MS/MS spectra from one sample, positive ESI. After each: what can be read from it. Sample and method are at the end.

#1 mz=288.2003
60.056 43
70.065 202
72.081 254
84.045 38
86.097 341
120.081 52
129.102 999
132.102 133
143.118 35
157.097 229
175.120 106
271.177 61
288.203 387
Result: Low-mass fragments fit 132.102 C6H14NO2+, 86.097 C5H12N+, 72.081 C4H10N+, 70.065 C4H8N+. Commonly read as 86.097 (leucine or isoleucine immonium), 70.065 (proline immonium), though other structures fit. Formula: undetermined. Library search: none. tR 205 s.

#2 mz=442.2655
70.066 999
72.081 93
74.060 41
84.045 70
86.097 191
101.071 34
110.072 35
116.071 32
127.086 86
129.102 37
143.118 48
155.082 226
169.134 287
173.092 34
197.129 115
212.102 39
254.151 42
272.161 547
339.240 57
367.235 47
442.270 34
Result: [M+H]+ of C20H35N5O6; a weak lead is CCC(C)C(N)C(=O)N1CCCC1C(=O)NCC(=O)NC(C(=O)NCC(=O)O)C(C)C or something close to it. Likely class: Polypeptides. Estimated probability 0.51. tR 243 s.
Annotated peaks: 70.066 C4H8N+; 72.081 C4H10N+; 74.060 C3H8NO+; 84.045 C4H6NO+; 86.097 C5H12N+; 127.086 C6H11N2O+; 143.118 C7H15N2O+; 155.082 C7H11N2O2+; 169.134 C9H17N2O+; 197.129 C10H17N2O2+; 254.151 C12H20N3O3+; 272.161 C12H22N3O4+; 339.240 C17H31N4O3+; 367.235 C18H31N4O4+ (C2H5NO2 lost); 442.270 precursor

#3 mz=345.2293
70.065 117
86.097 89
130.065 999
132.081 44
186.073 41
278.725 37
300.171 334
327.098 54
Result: Tentative composition C19H29N4O2+. Estimated probability 0.68. tR 440 s.
Annotated peaks: 70.065 C4H8N+; 86.097 C5H12N+; 130.065 C9H8N+; 132.081 C9H10N+; 300.171 C17H22N3O2+ (C2H7N lost)

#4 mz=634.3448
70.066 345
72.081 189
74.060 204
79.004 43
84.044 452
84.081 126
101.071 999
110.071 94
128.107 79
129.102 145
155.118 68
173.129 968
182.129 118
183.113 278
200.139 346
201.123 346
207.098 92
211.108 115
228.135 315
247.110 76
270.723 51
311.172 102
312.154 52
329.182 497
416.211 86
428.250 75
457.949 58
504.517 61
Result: Low-mass fragments fit 173.129 C8H17N2O2+, 155.118 C8H15N2O+, 129.102 C6H13N2O+, 128.107 C7H14NO+, 110.071 C5H8N3+, 101.071 C4H9N2O+, 84.081 C5H10N+, 84.044 C4H6NO+, 74.060 C3H8NO+, 72.081 C4H10N+, 70.066 C4H8N+. Commonly read as 84.044 (glutamate or glutamine fragment), 70.066 (proline immonium), though other structures fit. Candidate ion formulas, none certain: C31H48N5O9+, score 0.15. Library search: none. tR 110 s.

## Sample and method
Source given for the study: 818|Bacteroides thetaiotaomicron
Instrument: Q Exactive
Treatment: Cheese extract
Extract: C18 SPE, methanol-water (1:1)
Method: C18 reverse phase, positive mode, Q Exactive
Medium: PSB
Time: 72 h
Project: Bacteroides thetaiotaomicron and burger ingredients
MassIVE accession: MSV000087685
